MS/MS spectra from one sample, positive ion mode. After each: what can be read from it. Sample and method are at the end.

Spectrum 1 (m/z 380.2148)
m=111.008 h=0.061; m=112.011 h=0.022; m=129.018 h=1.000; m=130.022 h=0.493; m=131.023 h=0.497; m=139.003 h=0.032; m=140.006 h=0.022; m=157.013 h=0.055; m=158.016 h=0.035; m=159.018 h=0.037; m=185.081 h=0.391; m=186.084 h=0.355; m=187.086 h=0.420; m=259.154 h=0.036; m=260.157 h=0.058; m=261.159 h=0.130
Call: Fragments with one fitting formula: 129.018 C5H5O4+, 111.008 C5H3O3+. No formula scored well. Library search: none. Observed at 630 s.

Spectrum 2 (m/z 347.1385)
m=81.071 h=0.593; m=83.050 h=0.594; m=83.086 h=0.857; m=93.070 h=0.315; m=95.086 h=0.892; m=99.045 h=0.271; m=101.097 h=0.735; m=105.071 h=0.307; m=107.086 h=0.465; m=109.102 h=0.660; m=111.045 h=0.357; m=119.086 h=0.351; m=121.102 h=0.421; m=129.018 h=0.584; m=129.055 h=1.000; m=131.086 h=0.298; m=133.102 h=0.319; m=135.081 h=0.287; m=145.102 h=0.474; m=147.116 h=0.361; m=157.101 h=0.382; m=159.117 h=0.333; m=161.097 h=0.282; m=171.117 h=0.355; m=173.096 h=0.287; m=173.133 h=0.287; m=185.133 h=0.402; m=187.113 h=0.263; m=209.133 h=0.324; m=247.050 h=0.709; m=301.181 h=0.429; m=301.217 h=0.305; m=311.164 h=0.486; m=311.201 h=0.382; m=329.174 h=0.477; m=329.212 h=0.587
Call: Ranked ion formulas (unconfirmed): C12H29O7P2+ (score 0.56, explains 69%); C13H23N4O5S+ (score 0.10, explains 69%). If right, neutral C12H28O7P2, [M+H]+. Under C12H29O7P2+: main product ions: 247.050 C6H17O6P2+, 161.097 C11H13O+, 159.117 C12H15+, 147.116 C11H15+, 135.081 C9H11O+, 133.102 C10H13+, 131.086 C10H11+, 129.055 C6H9O3+, 129.018 C5H5O4+, 121.102 C9H13+, 119.086 C9H11+, 111.045 C6H7O2+, 109.102 C8H13+, 107.086 C8H11+, 105.071 C8H9+, 101.097 C6H13O+, 99.045 C5H7O2+, 95.086 C7H11+, 93.070 C7H9+, 83.086 C6H11+, 83.050 C5H7O+, 81.071 C6H9+. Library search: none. Observed at 597 s.

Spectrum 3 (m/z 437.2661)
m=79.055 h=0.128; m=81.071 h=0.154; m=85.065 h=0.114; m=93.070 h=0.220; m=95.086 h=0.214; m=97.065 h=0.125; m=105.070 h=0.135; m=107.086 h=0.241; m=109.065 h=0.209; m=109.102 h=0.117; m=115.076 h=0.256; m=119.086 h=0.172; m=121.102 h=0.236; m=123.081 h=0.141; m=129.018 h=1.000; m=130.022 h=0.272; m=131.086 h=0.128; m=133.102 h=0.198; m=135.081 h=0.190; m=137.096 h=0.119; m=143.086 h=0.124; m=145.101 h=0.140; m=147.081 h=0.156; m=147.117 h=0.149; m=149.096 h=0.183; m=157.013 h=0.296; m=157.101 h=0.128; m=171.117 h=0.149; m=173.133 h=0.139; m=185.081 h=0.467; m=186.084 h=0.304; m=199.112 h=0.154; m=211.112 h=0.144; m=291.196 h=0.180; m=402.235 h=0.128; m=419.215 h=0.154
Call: Fragments with one fitting formula: 173.133 C13H17+, 171.117 C13H15+, 149.096 C10H13O+, 147.117 C11H15+, 143.086 C11H11+, 137.096 C9H13O+, 135.081 C9H11O+, 133.102 C10H13+, 131.086 C10H11+, 129.018 C5H5O4+, 123.081 C8H11O+, 121.102 C9H13+, 119.086 C9H11+, 115.076 C6H11O2+, 109.102 C8H13+, 109.065 C7H9O+, 107.086 C8H11+, 105.070 C8H9+, 97.065 C6H9O+, 95.086 C7H11+, 93.070 C7H9+, 85.065 C5H9O+, 81.071 C6H9+. No formula scored well. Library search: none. Observed at 591 s.

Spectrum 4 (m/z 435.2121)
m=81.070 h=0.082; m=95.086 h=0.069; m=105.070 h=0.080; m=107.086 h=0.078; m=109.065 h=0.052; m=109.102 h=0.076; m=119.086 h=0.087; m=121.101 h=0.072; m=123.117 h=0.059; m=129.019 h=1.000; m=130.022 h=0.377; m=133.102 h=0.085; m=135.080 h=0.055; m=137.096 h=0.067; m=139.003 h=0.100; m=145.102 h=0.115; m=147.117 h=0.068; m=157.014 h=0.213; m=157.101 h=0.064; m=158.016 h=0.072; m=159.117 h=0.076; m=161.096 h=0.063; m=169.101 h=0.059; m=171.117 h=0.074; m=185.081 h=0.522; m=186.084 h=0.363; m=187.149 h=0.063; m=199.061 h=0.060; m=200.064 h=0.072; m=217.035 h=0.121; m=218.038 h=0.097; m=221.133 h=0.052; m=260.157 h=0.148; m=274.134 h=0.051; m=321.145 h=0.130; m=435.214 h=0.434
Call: Fragments with one fitting formula: 171.117 C13H15+, 169.101 C13H13+, 161.096 C11H13O+, 159.117 C12H15+, 157.014 C6H5O5+, 147.117 C11H15+, 137.096 C9H13O+, 133.102 C10H13+, 129.019 C5H5O4+, 123.117 C9H15+, 121.101 C9H13+, 119.086 C9H11+, 109.102 C8H13+, 109.065 C7H9O+, 107.086 C8H11+, 105.070 C8H9+, 95.086 C7H11+, 81.070 C6H9+. No formula scored well. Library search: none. Observed at 610 s.

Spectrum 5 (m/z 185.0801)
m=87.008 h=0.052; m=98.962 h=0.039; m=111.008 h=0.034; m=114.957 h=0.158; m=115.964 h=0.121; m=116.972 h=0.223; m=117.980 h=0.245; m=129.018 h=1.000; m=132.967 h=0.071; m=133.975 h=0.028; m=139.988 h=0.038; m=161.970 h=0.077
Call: Precursor loses C4H8 to 129.018. Fragments with one fitting formula: 129.018 C5H5O4+, 87.008 C3H3O3+. No formula scored well. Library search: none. Observed at 646 s.

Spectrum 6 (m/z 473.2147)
m=79.055 h=0.212 C6H7+; m=81.071 h=0.435 C6H9+; m=83.086 h=0.251 C6H11+; m=93.071 h=0.419 C7H9+; m=95.050 h=0.286 C6H7O+; m=95.086 h=0.557 C7H11+; m=105.071 h=0.313 C8H9+; m=107.086 h=0.559 C8H11+; m=109.065 h=0.328 C7H9O+; m=109.102 h=0.451 C8H13+; m=111.081 h=0.284 C7H11O+; m=119.086 h=0.536 C9H11+; m=121.065 h=0.232 C8H9O+; m=121.102 h=0.509 C9H13+; m=123.044 h=0.460 C7H7O2+; m=123.081 h=0.231 C8H11O+; m=123.118 h=0.235 C9H15+; m=133.102 h=0.376 C10H13+; m=137.096 h=0.335 C9H13O+; m=145.102 h=0.542; m=147.117 h=0.354 C11H15+; m=157.101 h=0.350; m=159.117 h=0.296 C12H15+; m=161.097 h=0.241 C11H13O+; m=161.133 h=0.262 C12H17+; m=171.117 h=0.218 C13H15+; m=175.112 h=0.338 C12H15O+; m=185.097 h=0.216 C13H13O+; m=187.113 h=0.269 C13H15O+; m=199.112 h=0.252 C14H15O+; m=209.133 h=0.284 C16H17+; m=217.124 h=0.219 C14H17O2+; m=301.141 h=0.568 C16H22NaO4+; m=332.246 h=0.272; m=345.933 h=0.242; m=456.009 h=1.000
Call: Ion formula probably C24H34NaO8+. Observed at 634 s.

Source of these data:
Source given for the study: environmental samples
Mass spectrometer: Q Exactive
Study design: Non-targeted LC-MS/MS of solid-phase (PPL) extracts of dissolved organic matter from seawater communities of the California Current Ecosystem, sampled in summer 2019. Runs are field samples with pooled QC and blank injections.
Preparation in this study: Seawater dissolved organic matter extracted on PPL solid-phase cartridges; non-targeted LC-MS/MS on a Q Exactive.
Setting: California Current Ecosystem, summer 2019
Extract: PPL solid-phase extraction
Material: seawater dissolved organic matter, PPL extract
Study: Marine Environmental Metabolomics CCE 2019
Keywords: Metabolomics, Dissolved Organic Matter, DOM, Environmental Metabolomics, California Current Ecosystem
